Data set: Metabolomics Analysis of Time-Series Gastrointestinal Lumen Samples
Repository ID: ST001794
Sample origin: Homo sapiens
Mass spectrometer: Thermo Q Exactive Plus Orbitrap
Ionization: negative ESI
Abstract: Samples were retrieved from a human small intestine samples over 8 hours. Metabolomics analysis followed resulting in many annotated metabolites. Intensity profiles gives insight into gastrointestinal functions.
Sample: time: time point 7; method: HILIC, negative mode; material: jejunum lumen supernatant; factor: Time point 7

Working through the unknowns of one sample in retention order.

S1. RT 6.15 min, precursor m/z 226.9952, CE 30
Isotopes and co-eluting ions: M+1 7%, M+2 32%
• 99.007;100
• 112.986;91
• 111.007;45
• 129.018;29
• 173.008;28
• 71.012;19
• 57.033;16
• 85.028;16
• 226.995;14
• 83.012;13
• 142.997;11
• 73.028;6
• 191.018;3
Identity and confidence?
Ion C6H8ClO7-, likely [M-H]- of C6H9ClO7; structure open. Estimated probability 0.81.
Peaks: m/z 57.033 C3H5O-; m/z 71.012 C3H3O2-; m/z 73.028 C3H5O2-; m/z 83.012 C4H3O2-; m/z 85.028 C4H5O2-; m/z 99.007 C4H3O3-; m/z 111.007 C5H3O3-; m/z 112.986 C4HO4-; m/z 129.018 C5H5O4- loss of CH3ClO3; m/z 142.997 C5H3O5- loss of CH5ClO2; m/z 173.008 C6H5O6- loss of H3ClO; m/z 226.995 C6H8ClO7- (precursor)
Candidates, with the chance of each: 0.08 O=C1OC(C(O)CO)C2(O)OC12O as [M+Cl]-; 0.07 5-[(1S)-1,2-dihydroxyethyl]-4-hydroperoxyoxolane-2,3-dione, O=C1OC(C(O)CO)C(OO)C1=O as [M+Cl]-; 0.06 5-[(1S)-1,2-dihydroxyethyl]-3,3-dihydroxyoxolane-2,4-dione, O=C1OC(C(O)CO)C(=O)C1(O)O as [M+Cl]-; 0.04 O=C(O)C(O)C(O)C(Cl)C(O)C(=O)O as [M-H]- (in silico); 0.75 not listed

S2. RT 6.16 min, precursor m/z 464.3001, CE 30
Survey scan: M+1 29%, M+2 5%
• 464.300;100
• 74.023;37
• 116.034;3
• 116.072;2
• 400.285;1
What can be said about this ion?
[M-H]- of C26H43NO6; probably glycocholic acid, CC(CCC(=O)NCC(=O)O)C1CCC2C3C(O)CC4CC(O)CCC4(C)C3CC(O)C12C or a near isomer. Class: Steroids and steroid derivatives. Estimated probability 0.79.
Peaks: m/z 74.023 C2H4NO2-; m/z 116.034 C4H6NO3-; m/z 116.072 C5H10NO2-; m/z 464.300 C26H42NO6- (precursor)
Candidates for C26H43NO6 [M-H]-, with the chance of each: 0.10 glycohyocholic acid, CC(CCC(=O)NCC(=O)O)C1CCC2C3C(O)C(O)C4CC(O)CCC4(C)C3CCC12C; 0.09 CC(CCC(=O)NCC(=O)O)C1CCC2C3CC(O)C4CC(O)CCC4(C)C3CC(O)C12C; 0.07 glycocholic acid, CC(CCC(=O)NCC(=O)O)C1CCC2C3C(O)CC4CC(O)CCC4(C)C3CC(O)C12C; 0.05 CC(CCC(=O)NCC(=O)O)C1CCC2C3(O)CCC4CC(O)CCC4(C)C3CC(O)C12C; 0.69 not listed

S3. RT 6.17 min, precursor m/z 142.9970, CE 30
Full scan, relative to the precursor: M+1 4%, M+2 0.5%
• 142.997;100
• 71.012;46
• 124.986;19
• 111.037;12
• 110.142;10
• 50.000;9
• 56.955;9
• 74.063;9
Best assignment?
Ion formula probably C5H3O5-. A better scan would help confirm this. Estimated probability 0.90.
Peaks: m/z 71.012 C3H3O2- loss of C2O3; m/z 142.997 C5H3O5- (precursor)

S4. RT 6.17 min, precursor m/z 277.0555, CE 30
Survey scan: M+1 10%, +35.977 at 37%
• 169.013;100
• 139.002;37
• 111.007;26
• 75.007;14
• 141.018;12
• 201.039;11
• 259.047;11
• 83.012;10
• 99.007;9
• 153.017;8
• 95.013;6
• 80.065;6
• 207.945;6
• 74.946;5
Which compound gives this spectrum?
Ion formula probably C10H13O9-. Estimated probability 0.84.
Peaks: m/z 75.007 C2H3O3-; m/z 83.012 C4H3O2-; m/z 95.013 C5H3O2-; m/z 99.007 C4H3O3-; m/z 111.007 C5H3O3-; m/z 141.018 C6H5O4-; m/z 153.017 C7H5O4-; m/z 169.013 C7H5O5-; m/z 201.039 C8H9O6- loss of C2H4O3

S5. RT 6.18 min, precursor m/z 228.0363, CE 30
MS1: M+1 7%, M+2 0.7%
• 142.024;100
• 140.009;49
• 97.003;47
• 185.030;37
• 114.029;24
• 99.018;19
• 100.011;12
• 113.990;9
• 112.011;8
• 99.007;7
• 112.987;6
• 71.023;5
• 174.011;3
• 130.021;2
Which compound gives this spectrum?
Ion formula probably C6H6N5O5-. Estimated probability 0.71.
Peaks: m/z 71.023 C2H3N2O-; m/z 97.003 C3HN2O2-; m/z 99.018 C3H3N2O2-; m/z 114.029 C3H4N3O2-; m/z 140.009 C4H2N3O3- loss of C2H4N2O2; m/z 142.024 C4H4N3O3- loss of C2H2N2O2; m/z 185.030 C5H5N4O4- loss of HNCO

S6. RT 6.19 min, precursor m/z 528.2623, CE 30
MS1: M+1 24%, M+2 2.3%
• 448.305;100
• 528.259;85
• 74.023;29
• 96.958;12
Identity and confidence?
[M-H]- of C26H43NO8S; a weak lead is CC(CCC(=O)NCC(=O)O)C1CCC2C3C(O)CC4CC(OS(=O)(=O)O)CCC4(C)C3CCC12C or something close to it. Class: Steroids and steroid derivatives. Estimated probability 0.51.
Peaks: m/z 74.023 C2H4NO2-; m/z 96.958 HO4S-; m/z 448.305 C26H42NO5- loss of SO3; m/z 528.259 C26H42NO8S- (precursor)
Candidates for C26H43NO8S [M-H]-, with the chance of each: 0.28 CC(CCC(=O)NCC(=O)O)C1CCC2C3C(O)CC4CC(OS(=O)(=O)O)CCC4(C)C3CCC12C; 0.12 glycochenodeoxycholic acid 7-sulfate, CC(CCC(=O)NCC(=O)O)C1CCC2C3C(OS(=O)(=O)O)CC4CC(O)CCC4(C)C3CCC12C; 0.05 glycodeoxycholic acid 3-sulfate, CC(CCC(=O)NCC(=O)O)C1CCC2C3CCC4CC(OS(=O)(=O)O)CCC4(C)C3CC(O)C12C; 0.55 not listed

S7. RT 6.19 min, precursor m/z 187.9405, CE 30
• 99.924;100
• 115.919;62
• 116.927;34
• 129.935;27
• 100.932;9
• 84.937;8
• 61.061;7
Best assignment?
Likely inorganic or metal-containing ion. Estimated probability 0.80.

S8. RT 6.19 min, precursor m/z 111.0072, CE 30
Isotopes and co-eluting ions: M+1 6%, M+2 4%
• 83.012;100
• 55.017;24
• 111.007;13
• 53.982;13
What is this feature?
Ion formula probably C5H3O3-. Estimated probability 0.51.
Peaks: m/z 55.017 C3H3O- loss of C2O2; m/z 83.012 C4H3O2- loss of CO; m/z 111.007 C5H3O3- (precursor)
Candidates for C5H4O3 [M-H]-, with the chance of each: 0.33 3-hydroxy-2H-pyran-2-one, O=c1occcc1O; 0.67 not listed

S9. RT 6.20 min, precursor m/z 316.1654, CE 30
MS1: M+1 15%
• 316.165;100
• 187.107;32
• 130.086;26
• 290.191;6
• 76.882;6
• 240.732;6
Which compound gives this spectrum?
Ion formula probably C17H22N3O3-. Estimated probability 0.53.
Peaks: m/z 130.086 C6H12NO2-; m/z 187.107 C8H15N2O3-; m/z 316.165 C17H22N3O3- (precursor)
Candidates for C17H23N3O3 [M-H]-, with the chance of each: 0.30 CC(C)CC(NC(=O)C(N)Cc1c[nH]c2ccccc12)C(=O)O; 0.04 tryptophylisoleucine, CCC(C)C(NC(=O)C(N)Cc1c[nH]c2ccccc12)C(=O)O; 0.66 not listed

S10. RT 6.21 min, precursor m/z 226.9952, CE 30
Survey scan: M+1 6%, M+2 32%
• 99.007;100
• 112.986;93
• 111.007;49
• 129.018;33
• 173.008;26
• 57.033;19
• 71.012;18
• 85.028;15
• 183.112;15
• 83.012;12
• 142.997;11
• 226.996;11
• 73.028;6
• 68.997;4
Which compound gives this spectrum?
Ion C6H8ClO7-, likely [M-H]- of C6H9ClO7; structure open. Estimated probability 0.81.
Peaks: m/z 57.033 C3H5O-; m/z 71.012 C3H3O2-; m/z 73.028 C3H5O2-; m/z 83.012 C4H3O2-; m/z 85.028 C4H5O2-; m/z 99.007 C4H3O3-; m/z 111.007 C5H3O3-; m/z 112.986 C4HO4-; m/z 129.018 C5H5O4- loss of CH3ClO3; m/z 142.997 C5H3O5- loss of CH5ClO2; m/z 173.008 C6H5O6- loss of H3ClO; m/z 226.996 C6H8ClO7- (precursor)
Candidates, with the chance of each: 0.08 O=C1OC(C(O)CO)C2(O)OC12O as [M+Cl]-; 0.07 5-[(1S)-1,2-dihydroxyethyl]-4-hydroperoxyoxolane-2,3-dione, O=C1OC(C(O)CO)C(OO)C1=O as [M+Cl]-; 0.06 5-[(1S)-1,2-dihydroxyethyl]-3,3-dihydroxyoxolane-2,4-dione, O=C1OC(C(O)CO)C(=O)C1(O)O as [M+Cl]-; 0.04 O=C(O)C(O)C(O)C(Cl)C(O)C(=O)O as [M-H]- (in silico); 0.75 not listed

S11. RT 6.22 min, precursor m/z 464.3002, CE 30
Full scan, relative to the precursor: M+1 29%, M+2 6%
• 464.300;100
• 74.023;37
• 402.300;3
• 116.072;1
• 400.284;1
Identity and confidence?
[M-H]- of C26H43NO6; probably glycocholic acid, CC(CCC(=O)NCC(=O)O)C1CCC2C3C(O)CC4CC(O)CCC4(C)C3CC(O)C12C or a near isomer. Estimated probability 0.85.
Peaks: m/z 74.023 C2H4NO2-; m/z 402.300 C25H40NO3- loss of CH2O3; m/z 464.300 C26H42NO6- (precursor)
Candidates for C26H43NO6 [M-H]-, with the chance of each: 0.16 glycohyocholic acid, CC(CCC(=O)NCC(=O)O)C1CCC2C3C(O)C(O)C4CC(O)CCC4(C)C3CCC12C; 0.15 glycocholic acid, CC(CCC(=O)NCC(=O)O)C1CCC2C3C(O)CC4CC(O)CCC4(C)C3CC(O)C12C; 0.03 CC(CCC(=O)NCC(=O)O)C1CCC2C3(O)CCC4CC(O)CCC4(C)C3CC(O)C12C; 0.66 not listed

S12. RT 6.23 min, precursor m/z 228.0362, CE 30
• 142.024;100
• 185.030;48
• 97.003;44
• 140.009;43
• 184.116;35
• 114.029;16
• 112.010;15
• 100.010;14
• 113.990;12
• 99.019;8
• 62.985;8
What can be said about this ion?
Ion formula probably C6H6N5O5-. Estimated probability 0.71. The spectrum may be mixed.
Peaks: m/z 97.003 C3HN2O2-; m/z 99.019 C3H3N2O2-; m/z 114.029 C3H4N3O2-; m/z 140.009 C4H2N3O3- loss of C2H4N2O2; m/z 142.024 C4H4N3O3- loss of C2H2N2O2; m/z 185.030 C5H5N4O4- loss of HNCO

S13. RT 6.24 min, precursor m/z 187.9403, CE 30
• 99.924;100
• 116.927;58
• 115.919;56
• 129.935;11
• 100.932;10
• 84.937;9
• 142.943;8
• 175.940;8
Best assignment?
Likely inorganic or metal-containing ion. Estimated probability 0.80.

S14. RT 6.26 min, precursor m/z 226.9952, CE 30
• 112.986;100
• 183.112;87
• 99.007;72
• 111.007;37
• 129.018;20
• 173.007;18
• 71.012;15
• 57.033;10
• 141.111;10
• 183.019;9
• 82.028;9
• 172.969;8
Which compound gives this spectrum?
Ion formula probably C6H8ClO7-. Estimated probability 0.60.
Peaks: m/z 57.033 C3H5O-; m/z 71.012 C3H3O2-; m/z 99.007 C4H3O3-; m/z 111.007 C5H3O3-; m/z 112.986 C4HO4-; m/z 129.018 C5H5O4- loss of CH3ClO3; m/z 173.007 C6H5O6- loss of H3ClO
Candidates for C6H8O7 [M+Cl]-, with the chance of each: 0.08 O=C1OC(C(O)CO)C2(O)OC12O; 0.07 5-[(1S)-1,2-dihydroxyethyl]-3,3-dihydroxyoxolane-2,4-dione, O=C1OC(C(O)CO)C(=O)C1(O)O; 0.06 5-[(1S)-1,2-dihydroxyethyl]-3,4,5-trihydroxyfuran-2-one, O=C1OC(O)(C(O)CO)C(O)=C1O; 0.06 O=C1OC(C(O)CO)C(O)=C1OO; 0.05 O=C1OC(C(O)CO)C(O)(O)C1=O (in silico); 0.68 not listed

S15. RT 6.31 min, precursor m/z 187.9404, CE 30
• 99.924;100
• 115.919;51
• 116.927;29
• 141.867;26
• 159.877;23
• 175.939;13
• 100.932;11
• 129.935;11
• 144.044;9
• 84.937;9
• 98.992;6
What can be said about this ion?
Likely inorganic or metal-containing ion. Estimated probability 0.80.

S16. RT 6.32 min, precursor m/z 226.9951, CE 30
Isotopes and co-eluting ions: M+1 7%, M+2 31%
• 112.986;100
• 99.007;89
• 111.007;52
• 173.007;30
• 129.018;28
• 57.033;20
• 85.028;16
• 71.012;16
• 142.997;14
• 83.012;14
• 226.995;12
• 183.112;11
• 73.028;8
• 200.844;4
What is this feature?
Ion C6H8ClO7-, likely [M-H]- of C6H9ClO7; structure open. Estimated probability 0.81.
Peaks: m/z 57.033 C3H5O-; m/z 71.012 C3H3O2-; m/z 73.028 C3H5O2-; m/z 83.012 C4H3O2-; m/z 85.028 C4H5O2-; m/z 99.007 C4H3O3-; m/z 111.007 C5H3O3-; m/z 112.986 C4HO4-; m/z 129.018 C5H5O4- loss of CH3ClO3; m/z 142.997 C5H3O5- loss of CH5ClO2; m/z 173.007 C6H5O6- loss of H3ClO; m/z 226.995 C6H8ClO7- (precursor)
Candidates, with the chance of each: 0.08 O=C1OC(C(O)CO)C2(O)OC12O as [M+Cl]-; 0.07 5-[(1S)-1,2-dihydroxyethyl]-4-hydroperoxyoxolane-2,3-dione, O=C1OC(C(O)CO)C(OO)C1=O as [M+Cl]-; 0.06 5-[(1S)-1,2-dihydroxyethyl]-3,3-dihydroxyoxolane-2,4-dione, O=C1OC(C(O)CO)C(=O)C1(O)O as [M+Cl]-; 0.04 O=C(O)C(O)C(O)C(Cl)C(O)C(=O)O as [M-H]- (in silico); 0.75 not listed

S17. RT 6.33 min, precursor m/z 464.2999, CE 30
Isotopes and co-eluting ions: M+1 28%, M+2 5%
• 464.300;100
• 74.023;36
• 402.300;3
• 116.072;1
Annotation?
[M-H]- of C26H43NO6; probably glycocholic acid, CC(CCC(=O)NCC(=O)O)C1CCC2C3C(O)CC4CC(O)CCC4(C)C3CC(O)C12C or a near isomer. Class: Steroids and steroid derivatives. Estimated probability 0.85.
Peaks: m/z 74.023 C2H4NO2-; m/z 402.300 C25H40NO3- loss of CH2O3; m/z 464.300 C26H42NO6- (precursor)
Candidates for C26H43NO6 [M-H]-, with the chance of each: 0.16 glycohyocholic acid, CC(CCC(=O)NCC(=O)O)C1CCC2C3C(O)C(O)C4CC(O)CCC4(C)C3CCC12C; 0.15 glycocholic acid, CC(CCC(=O)NCC(=O)O)C1CCC2C3C(O)CC4CC(O)CCC4(C)C3CC(O)C12C; 0.03 CC(CCC(=O)NCC(=O)O)C1CCC2C3(O)CCC4CC(O)CCC4(C)C3CC(O)C12C; 0.66 not listed

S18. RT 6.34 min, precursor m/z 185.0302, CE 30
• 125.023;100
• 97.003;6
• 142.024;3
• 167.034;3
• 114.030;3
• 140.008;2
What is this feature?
Ion formula probably C5H5N4O4-. Estimated probability 0.72. The spectrum may be mixed.
Peaks: m/z 97.003 C3HN2O2- loss of C2H4N2O2
Candidates for C5H6N4O4 [M-H]-, with the chance of each: 0.09 NC(=O)C(=O)NC1NC(=O)NC1=O (in silico); 0.05 5-hydroxy-3,4,7,9-tetrahydropurine-2,6,8-trione, O=C1NC(=O)C2(O)NC(=O)NC2N1; 0.03 O=C1NC(=O)C2(N1)NC(=O)NC2O (in silico); 0.83 not listed

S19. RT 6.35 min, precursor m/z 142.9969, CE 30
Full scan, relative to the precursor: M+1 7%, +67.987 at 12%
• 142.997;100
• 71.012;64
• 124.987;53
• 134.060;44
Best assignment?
Ion formula probably C5H3O5-. Estimated probability 0.59.
Peaks: m/z 71.012 C3H3O2- loss of C2O3; m/z 142.997 C5H3O5- (precursor)

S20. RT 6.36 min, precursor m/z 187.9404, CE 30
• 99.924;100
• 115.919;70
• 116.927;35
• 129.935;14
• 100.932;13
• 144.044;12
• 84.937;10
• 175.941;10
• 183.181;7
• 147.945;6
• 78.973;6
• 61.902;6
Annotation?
Likely inorganic or metal-containing ion. Estimated probability 0.80.

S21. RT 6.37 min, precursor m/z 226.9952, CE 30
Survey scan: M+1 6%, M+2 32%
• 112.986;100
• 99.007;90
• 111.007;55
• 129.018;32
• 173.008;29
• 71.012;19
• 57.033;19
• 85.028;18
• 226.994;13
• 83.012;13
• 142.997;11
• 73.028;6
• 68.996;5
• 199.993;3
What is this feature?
Ion C6H8ClO7-, likely [M-H]- of C6H9ClO7; structure open. Estimated probability 0.81.
Peaks: m/z 57.033 C3H5O-; m/z 68.996 C3HO2-; m/z 71.012 C3H3O2-; m/z 73.028 C3H5O2-; m/z 83.012 C4H3O2-; m/z 85.028 C4H5O2-; m/z 99.007 C4H3O3-; m/z 111.007 C5H3O3-; m/z 112.986 C4HO4-; m/z 129.018 C5H5O4- loss of CH3ClO3; m/z 142.997 C5H3O5- loss of CH5ClO2; m/z 173.008 C6H5O6- loss of H3ClO; m/z 226.994 C6H8ClO7- (precursor)
Candidates, with the chance of each: 0.08 O=C1OC(C(O)CO)C2(O)OC12O as [M+Cl]-; 0.07 5-[(1S)-1,2-dihydroxyethyl]-4-hydroperoxyoxolane-2,3-dione, O=C1OC(C(O)CO)C(OO)C1=O as [M+Cl]-; 0.06 5-[(1S)-1,2-dihydroxyethyl]-3,3-dihydroxyoxolane-2,4-dione, O=C1OC(C(O)CO)C(=O)C1(O)O as [M+Cl]-; 0.04 O=C(O)C(O)C(O)C(Cl)C(O)C(=O)O as [M-H]- (in silico); 0.75 not listed

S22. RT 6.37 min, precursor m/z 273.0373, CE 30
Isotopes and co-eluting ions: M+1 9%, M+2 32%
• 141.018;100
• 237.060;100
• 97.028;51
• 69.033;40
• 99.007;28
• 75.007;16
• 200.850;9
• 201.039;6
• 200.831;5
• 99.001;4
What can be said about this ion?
Ion formula probably C8H14ClO8-. Estimated probability 0.60.
Peaks: m/z 69.033 C4H5O-; m/z 75.007 C2H3O3-; m/z 97.028 C5H5O2-; m/z 99.007 C4H3O3-; m/z 141.018 C6H5O4-; m/z 201.039 C8H9O6- loss of H5ClO2; m/z 237.060 C8H13O8- loss of HCl
Candidates for C8H14O8 [M+Cl]-, with the chance of each: 0.21 O=C1OC(C(O)C(O)C(O)CO)C(O)C1O; 0.11 O=C(O)C(=O)CC(O)C(O)C(O)C(O)CO; 0.05 3,4,5-trihydroxy-6-(1,2,3-trihydroxypropyl)oxan-2-one, O=C1OC(C(O)C(O)CO)C(O)C(O)C1O; 0.04 3-Deoxy-manno-oct-2-ulosonic acid, O=C(O)C1(O)CC(O)C(O)C(C(O)CO)O1; 0.03 O=C(O)C1(O)CC(O)C(C(O)C(O)CO)O1; 0.56 not listed

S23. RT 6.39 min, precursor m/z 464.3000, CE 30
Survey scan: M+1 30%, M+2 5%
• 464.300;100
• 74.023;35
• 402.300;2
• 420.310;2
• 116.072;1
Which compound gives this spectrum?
[M-H]- of C26H43NO6; probably glycocholic acid, CC(CCC(=O)NCC(=O)O)C1CCC2C3C(O)CC4CC(O)CCC4(C)C3CC(O)C12C or a near isomer. Class: Steroids and steroid derivatives. Estimated probability 0.79.
Peaks: m/z 74.023 C2H4NO2-; m/z 402.300 C25H40NO3- loss of CH2O3; m/z 420.310 C25H42NO4- loss of CO2; m/z 464.300 C26H42NO6- (precursor)
Candidates for C26H43NO6 [M-H]-, with the chance of each: 0.10 glycohyocholic acid, CC(CCC(=O)NCC(=O)O)C1CCC2C3C(O)C(O)C4CC(O)CCC4(C)C3CCC12C; 0.09 CC(CCC(=O)NCC(=O)O)C1CCC2C3CC(O)C4CC(O)CCC4(C)C3CC(O)C12C; 0.07 glycocholic acid, CC(CCC(=O)NCC(=O)O)C1CCC2C3C(O)CC4CC(O)CCC4(C)C3CC(O)C12C; 0.05 CC(CCC(=O)NCC(=O)O)C1CCC2C3(O)CCC4CC(O)CCC4(C)C3CC(O)C12C; 0.69 not listed

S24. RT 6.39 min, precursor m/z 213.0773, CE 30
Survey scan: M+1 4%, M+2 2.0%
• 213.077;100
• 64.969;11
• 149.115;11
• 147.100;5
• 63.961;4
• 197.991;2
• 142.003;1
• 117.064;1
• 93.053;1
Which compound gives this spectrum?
Low-mass fragments fit 149.115 C7H17O3-. Tentative formulas, best first: C7H17O5S- (70% of fragment height). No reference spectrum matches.

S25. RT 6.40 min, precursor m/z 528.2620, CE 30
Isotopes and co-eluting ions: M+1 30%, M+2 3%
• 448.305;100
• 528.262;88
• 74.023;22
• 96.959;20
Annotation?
[M-H]- of C26H43NO8S; a weak lead is CC(CCC(=O)NCC(=O)O)C1CCC2C3C(O)CC4CC(OS(=O)(=O)O)CCC4(C)C3CCC12C or something close to it. Class: Steroids and steroid derivatives. Estimated probability 0.51.
Peaks: m/z 74.023 C2H4NO2-; m/z 96.959 HO4S-; m/z 448.305 C26H42NO5- loss of SO3; m/z 528.262 C26H42NO8S- (precursor)
Candidates for C26H43NO8S [M-H]-, with the chance of each: 0.28 CC(CCC(=O)NCC(=O)O)C1CCC2C3C(O)CC4CC(OS(=O)(=O)O)CCC4(C)C3CCC12C; 0.12 glycochenodeoxycholic acid 7-sulfate, CC(CCC(=O)NCC(=O)O)C1CCC2C3C(OS(=O)(=O)O)CC4CC(O)CCC4(C)C3CCC12C; 0.05 glycodeoxycholic acid 3-sulfate, CC(CCC(=O)NCC(=O)O)C1CCC2C3CCC4CC(OS(=O)(=O)O)CCC4(C)C3CC(O)C12C; 0.55 not listed

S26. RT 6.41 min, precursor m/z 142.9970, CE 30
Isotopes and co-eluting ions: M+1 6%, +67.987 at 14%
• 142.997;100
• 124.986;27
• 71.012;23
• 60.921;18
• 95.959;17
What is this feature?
Ion formula probably C5H3O5-. A better scan would help confirm this. Estimated probability 0.87.
Peaks: m/z 71.012 C3H3O2- loss of C2O3; m/z 142.997 C5H3O5- (precursor)

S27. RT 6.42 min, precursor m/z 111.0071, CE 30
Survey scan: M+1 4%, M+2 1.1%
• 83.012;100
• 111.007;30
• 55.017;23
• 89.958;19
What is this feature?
Ion C5H3O3-, likely [M-H]- of C5H4O3; structure open. Estimated probability 0.77.
Peaks: m/z 55.017 C3H3O- loss of C2O2; m/z 83.012 C4H3O2- loss of CO; m/z 111.007 C5H3O3- (precursor)
Candidates for C5H4O3 [M-H]-, with the chance of each: 0.33 3-hydroxy-2H-pyran-2-one, O=c1occcc1O; 0.03 3-Hydroxy-4H-pyran-4-one, O=c1ccocc1O; 0.64 not listed

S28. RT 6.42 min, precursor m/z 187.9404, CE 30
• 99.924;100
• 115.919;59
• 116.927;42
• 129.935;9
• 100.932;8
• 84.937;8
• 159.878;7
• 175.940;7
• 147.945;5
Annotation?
Likely inorganic or metal-containing ion. Estimated probability 0.80.

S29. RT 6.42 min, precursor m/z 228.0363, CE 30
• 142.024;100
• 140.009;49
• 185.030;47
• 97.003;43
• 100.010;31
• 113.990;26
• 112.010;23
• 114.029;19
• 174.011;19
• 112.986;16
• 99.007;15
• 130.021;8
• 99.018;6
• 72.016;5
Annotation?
Ion formula probably C6H6N5O5-. Estimated probability 0.71. The spectrum may be mixed.
Peaks: m/z 97.003 C3HN2O2-; m/z 99.018 C3H3N2O2-; m/z 114.029 C3H4N3O2-; m/z 140.009 C4H2N3O3- loss of C2H4N2O2; m/z 142.024 C4H4N3O3- loss of C2H2N2O2; m/z 185.030 C5H5N4O4- loss of HNCO
